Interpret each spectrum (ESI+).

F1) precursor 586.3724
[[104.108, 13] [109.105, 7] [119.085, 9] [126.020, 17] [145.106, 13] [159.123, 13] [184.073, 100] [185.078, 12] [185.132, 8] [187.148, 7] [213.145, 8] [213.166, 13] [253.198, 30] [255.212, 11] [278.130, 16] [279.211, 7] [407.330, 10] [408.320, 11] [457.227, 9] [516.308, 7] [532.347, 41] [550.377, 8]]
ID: Low-mass fragments fit 119.085 C9H11+, 104.108 C5H14NO+. Retention 5.5 min.

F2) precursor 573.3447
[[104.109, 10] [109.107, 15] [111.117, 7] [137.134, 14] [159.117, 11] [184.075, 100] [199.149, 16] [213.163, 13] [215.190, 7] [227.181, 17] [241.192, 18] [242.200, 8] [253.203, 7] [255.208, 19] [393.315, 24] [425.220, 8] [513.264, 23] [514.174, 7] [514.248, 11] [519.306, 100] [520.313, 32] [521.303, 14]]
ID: Low-mass fragments fit 159.117 C12H15+, 137.134 C10H17+, 111.117 C8H15+. Retention 5.5 min.

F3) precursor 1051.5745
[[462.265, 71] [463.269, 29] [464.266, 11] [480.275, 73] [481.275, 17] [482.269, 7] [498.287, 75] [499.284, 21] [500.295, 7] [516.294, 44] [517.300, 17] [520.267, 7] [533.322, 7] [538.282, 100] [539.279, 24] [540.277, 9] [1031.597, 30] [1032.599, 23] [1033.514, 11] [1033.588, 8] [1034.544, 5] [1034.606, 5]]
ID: Ion formula probably C54H89N2O14P2+. This spectrum alone may not be enough to confirm it. Estimated probability 0.52. Retention 4.2 min.
Peaks: 1034.544 = C54H86NO14P2+ (loss of NH3)

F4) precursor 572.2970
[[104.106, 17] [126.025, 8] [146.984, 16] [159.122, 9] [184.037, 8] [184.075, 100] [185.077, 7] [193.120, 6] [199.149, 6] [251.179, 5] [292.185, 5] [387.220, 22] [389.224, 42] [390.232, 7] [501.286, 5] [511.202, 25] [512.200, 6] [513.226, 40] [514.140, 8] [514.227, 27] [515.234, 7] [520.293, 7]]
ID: Ion formula probably C26H48NNaO9P+. This ion alone may not settle the call. Estimated probability 0.78. Retention 4.8 min.
Peaks: 515.234 = C23H41NaO9P+ (loss of C3H7N); 513.226 = C23H39NaO9P+ (loss of C3H9N); 199.149 = C15H19+; 146.984 = C4H4O4P+; 104.106 = C5H14NO+

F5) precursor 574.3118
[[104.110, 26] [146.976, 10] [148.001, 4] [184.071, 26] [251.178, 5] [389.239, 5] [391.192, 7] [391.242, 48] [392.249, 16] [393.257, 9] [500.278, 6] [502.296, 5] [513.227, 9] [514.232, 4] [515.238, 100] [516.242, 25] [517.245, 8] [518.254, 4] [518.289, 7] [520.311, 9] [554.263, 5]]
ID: Tentatively the lipid PC 18:1;O (C26H50NO9P, [M+Na]+). Estimated probability 0.82. Retention 4.5 min.
Peaks: 515.238 = C23H41NaO9P+ (loss of C3H9N)

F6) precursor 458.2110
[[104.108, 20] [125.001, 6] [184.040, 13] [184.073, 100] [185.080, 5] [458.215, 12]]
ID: Tentatively the lipid LPC 10:1;O3 (C18H36NO10P, [M+H]+). Estimated probability 0.77. Retention 2.7 min.
Peaks: 458.215 = precursor; 185.080 = C9H13O4+; 184.040 = C11H6NO2+; 125.001 = C2H6O4P+; 104.108 = C5H14NO+

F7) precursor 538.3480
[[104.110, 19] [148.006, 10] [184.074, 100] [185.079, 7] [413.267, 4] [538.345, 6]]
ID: C26H53NO8P+; most likely C26H52NO8P as [M+H]+. No structure assigned. Likely class: Glycerophospholipids. Estimated probability 0.95. Retention 5.4 min.
Peaks: 538.345 = precursor; 413.267 = C19H42O7P+

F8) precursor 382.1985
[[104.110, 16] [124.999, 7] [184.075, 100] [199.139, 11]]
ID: Tentatively the lipid LPC 8:0;O (C16H34NO8P, [M+H-H2O]+). Estimated probability 0.56. Retention 3.4 min.
Peaks: 124.999 = C2H6O4P+

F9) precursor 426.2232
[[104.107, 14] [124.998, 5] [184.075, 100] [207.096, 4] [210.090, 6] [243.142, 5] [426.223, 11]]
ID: C18H37NO8P+; most likely C18H36NO8P as [M+H]+. No structure assigned. Likely class: Glycerophospholipids. Estimated probability 0.85. Retention 3.2 min.
Peaks: 426.223 = precursor; 104.107 = C5H14NO+
Structure candidates for C18H36NO8P [M+H]+, most likely first: 0.09 PC(5:0/5:0), CCCCC(=O)OCC(COP(=O)([O-])OCC[N+](C)(C)C)OC(=O)CCCC; 0.91 something else

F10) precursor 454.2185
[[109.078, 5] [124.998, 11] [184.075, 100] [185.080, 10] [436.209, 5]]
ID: C19H37NO9P+; most likely C19H37NO9P as [M]+. No structure assigned. Estimated probability 0.73. Retention 3.4 min.
Peaks: 436.209 = C19H35NO8P+ (loss of H2O)
Structure candidates for C19H37NO9P [M]+, most likely first: 0.39 1-O-caproyl-2-O-(5-oxovaleryl)-glycero-3-phosphocholine, CCCCCC(=O)OCC(COP(=O)(O)OCC[N+](C)(C)C)OC(=O)CCCC=O; 0.61 something else

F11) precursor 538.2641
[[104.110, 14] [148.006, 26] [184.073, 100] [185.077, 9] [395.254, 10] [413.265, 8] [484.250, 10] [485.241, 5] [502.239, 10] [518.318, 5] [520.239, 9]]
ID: Formula candidates: C22H45NNaO10S+, score 0.09. Retention 4.8 min.

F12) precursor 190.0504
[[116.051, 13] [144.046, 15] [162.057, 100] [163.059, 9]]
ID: Losses from the precursor: CO to 162.057, CH2O2 to 144.046, C2H2O3 to 116.051. Retention 1.2 min.

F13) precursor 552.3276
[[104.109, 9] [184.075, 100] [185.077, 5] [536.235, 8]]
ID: Tentatively the lipid LPC 18:2;O2 (C26H50NO9P, [M+H]+). A better scan would help confirm this. Estimated probability 0.66. Retention 4.4 min.

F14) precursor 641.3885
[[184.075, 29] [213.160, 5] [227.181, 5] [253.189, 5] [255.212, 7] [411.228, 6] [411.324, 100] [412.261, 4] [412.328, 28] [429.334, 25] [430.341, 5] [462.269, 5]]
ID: C34H57O11+; most likely C34H56O11 as [M+H]+. No structure assigned. Likely class: Steroids and steroid derivatives. Estimated probability 0.87. Retention 5.3 min.
Peaks: 429.334 = C28H45O3+; 411.324 = C28H43O2+; 255.212 = C19H27+; 227.181 = C17H23+

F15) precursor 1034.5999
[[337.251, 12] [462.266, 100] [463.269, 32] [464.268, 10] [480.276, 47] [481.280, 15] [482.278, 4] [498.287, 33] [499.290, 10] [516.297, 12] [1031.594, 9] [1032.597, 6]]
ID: C46H92N5O16S2+; most likely C23H44N2O8S as [2M+NH4]+. No structure assigned. This ion alone may not settle the call. Estimated probability 0.76. Retention 4.0 min.

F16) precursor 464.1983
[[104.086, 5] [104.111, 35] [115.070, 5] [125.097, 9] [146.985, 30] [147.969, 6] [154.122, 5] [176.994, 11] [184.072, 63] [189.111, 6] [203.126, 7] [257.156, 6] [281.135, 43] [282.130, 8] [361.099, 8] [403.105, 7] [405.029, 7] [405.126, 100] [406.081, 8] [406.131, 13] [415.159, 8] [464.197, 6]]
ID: Tentatively the lipid LPC 10:1;O2 (C18H36NO9P, [M+Na]+). Estimated probability 0.90. Retention 3.4 min.
Peaks: 464.197 = precursor; 405.126 = C15H27NaO9P+ (loss of C3H9N); 361.099 = C13H23NaO8P+; 282.130 = C12H21NNaO5+; 281.135 = C13H22NaO5+; 203.126 = C10H19O4+; 189.111 = C9H17O4+; 154.122 = C9H16NO+; 146.985 = C4H4O4P+; 125.097 = C8H13O+

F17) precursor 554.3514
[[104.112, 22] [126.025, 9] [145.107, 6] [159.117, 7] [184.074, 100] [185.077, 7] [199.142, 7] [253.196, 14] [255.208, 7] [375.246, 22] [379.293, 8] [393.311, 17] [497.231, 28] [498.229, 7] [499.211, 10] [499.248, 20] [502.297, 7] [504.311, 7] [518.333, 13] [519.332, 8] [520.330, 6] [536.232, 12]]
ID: Losses from the precursor: 2 H2O to 518.333. Low-mass fragments fit 159.117 C12H15+, 145.107 C5H13N4O+. Retention 5.2 min.

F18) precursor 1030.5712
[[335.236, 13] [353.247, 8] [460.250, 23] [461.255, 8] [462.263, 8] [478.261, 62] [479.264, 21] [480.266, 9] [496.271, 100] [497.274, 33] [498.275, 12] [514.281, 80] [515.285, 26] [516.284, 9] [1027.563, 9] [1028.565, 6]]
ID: Ion formula probably C50H80N9O14+. This ion alone may not settle the call. Estimated probability 0.65. Retention 3.9 min.
Peaks: 335.236 = C24H31O+

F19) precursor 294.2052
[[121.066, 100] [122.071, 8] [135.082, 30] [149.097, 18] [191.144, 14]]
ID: Ion formula probably C17H28NO3+. This ion alone may not settle the call. Retention 4.5 min.

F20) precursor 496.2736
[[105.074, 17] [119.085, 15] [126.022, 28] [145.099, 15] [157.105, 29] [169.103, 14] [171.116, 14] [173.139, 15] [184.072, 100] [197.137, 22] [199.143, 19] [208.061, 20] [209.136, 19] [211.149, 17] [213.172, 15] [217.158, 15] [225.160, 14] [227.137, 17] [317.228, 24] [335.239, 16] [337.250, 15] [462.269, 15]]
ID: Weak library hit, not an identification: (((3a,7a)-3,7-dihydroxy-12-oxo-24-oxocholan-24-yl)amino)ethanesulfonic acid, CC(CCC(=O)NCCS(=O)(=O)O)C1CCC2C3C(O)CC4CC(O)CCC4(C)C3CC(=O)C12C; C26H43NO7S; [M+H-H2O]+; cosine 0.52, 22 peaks. Retention 5.2 min.

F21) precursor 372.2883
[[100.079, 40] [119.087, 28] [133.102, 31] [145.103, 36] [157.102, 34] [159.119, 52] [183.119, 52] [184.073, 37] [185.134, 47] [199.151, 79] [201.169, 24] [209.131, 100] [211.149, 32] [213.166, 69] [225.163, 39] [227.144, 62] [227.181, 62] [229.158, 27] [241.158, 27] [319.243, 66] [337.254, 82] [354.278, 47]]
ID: Losses from the precursor: H2O to 354.278, H2O + NH3 to 337.254. Low-mass fragments fit 133.102 C10H13+. Retention 4.6 min.

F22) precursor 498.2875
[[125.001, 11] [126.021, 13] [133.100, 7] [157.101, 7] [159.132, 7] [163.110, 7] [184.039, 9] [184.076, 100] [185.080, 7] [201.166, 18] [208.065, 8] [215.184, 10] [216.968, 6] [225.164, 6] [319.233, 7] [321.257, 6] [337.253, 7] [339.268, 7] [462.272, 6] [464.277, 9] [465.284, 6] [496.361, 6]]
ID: Low-mass fragments fit 157.101 C12H13+. Retention 5.3 min.

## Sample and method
Source given for the study: animalia
Mass spectrometer: maXis
Preparation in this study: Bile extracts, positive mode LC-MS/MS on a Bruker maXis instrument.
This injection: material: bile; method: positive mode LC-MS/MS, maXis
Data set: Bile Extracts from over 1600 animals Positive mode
Keywords: Bile Acids, Animals, Bile Salts
Repository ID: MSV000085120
